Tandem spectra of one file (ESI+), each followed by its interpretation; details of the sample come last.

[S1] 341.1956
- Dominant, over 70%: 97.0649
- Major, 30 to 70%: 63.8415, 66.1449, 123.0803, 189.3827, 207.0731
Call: Tentative composition C18H29O6+. A better scan would help confirm this. Much of the strong signal is not assigned to this ion. The spectrum may be mixed. Retention time: 1684 s. Energy setting: 30.

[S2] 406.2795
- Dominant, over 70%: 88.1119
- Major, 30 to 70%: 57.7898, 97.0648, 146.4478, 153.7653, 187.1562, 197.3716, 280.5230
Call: Tentative composition C20H40NO7+. A better scan would help confirm this. Much of the strong signal is not assigned to this ion. The spectrum may be mixed. Retention time: 1684 s. Energy setting: 30.

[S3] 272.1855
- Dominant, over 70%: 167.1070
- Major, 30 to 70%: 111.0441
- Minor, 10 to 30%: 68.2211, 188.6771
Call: Ion formula C14H26NO4+; adduct and structure open. The spectrum may be mixed. Retention time: 1684 s. Energy setting: 30.
Assigned peaks: 111.0441 C6H7O2+; 167.1070 C10H15O2+

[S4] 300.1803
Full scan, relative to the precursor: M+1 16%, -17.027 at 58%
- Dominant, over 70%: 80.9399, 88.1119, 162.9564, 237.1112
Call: Tentative composition C15H26NO5+. Retention time: 1685 s. Energy setting: 30.
Assigned peaks: 88.1119 C5H14N+; 237.1112 C13H17O4+

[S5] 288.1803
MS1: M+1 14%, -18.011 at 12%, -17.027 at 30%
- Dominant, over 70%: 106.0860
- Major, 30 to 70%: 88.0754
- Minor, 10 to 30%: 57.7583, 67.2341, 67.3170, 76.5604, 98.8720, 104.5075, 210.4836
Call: Ion formula C14H26NO5+; adduct and structure open. Retention time: 1685 s. Energy setting: 30.
Assigned peaks: 88.0754 C4H10NO+; 106.0860 C4H12NO2+

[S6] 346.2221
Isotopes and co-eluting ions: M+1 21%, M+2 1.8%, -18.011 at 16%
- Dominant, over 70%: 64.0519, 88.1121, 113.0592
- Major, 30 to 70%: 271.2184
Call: Tentative composition C17H32NO6+. A better scan would help confirm this. Retention time: 1685 s. Energy setting: 30.
Assigned peaks: 88.1121 C5H14N+; 113.0592 C6H9O2+

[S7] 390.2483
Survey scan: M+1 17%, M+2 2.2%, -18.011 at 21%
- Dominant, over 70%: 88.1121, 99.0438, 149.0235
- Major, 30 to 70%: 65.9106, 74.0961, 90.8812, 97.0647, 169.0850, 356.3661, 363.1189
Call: Tentative composition C19H36NO7+. Retention time: 1685 s. Energy setting: 30.
Assigned peaks: 74.0961 C4H12N+; 88.1121 C5H14N+; 97.0647 C6H9O+; 99.0438 C5H7O2+; 149.0235 C8H5O3+; 169.0850 C9H13O3+

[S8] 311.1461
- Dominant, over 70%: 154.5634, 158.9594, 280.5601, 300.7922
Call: Tentative composition C14H24NaO6+. Another ion of the same compound would help confirm this. Much of the strong signal is not assigned to this ion. The spectrum may be mixed. Retention time: 1684 s. Energy setting: 30.

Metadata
Instrument: Thermo Orbitrap ID-X Tribrid
Sample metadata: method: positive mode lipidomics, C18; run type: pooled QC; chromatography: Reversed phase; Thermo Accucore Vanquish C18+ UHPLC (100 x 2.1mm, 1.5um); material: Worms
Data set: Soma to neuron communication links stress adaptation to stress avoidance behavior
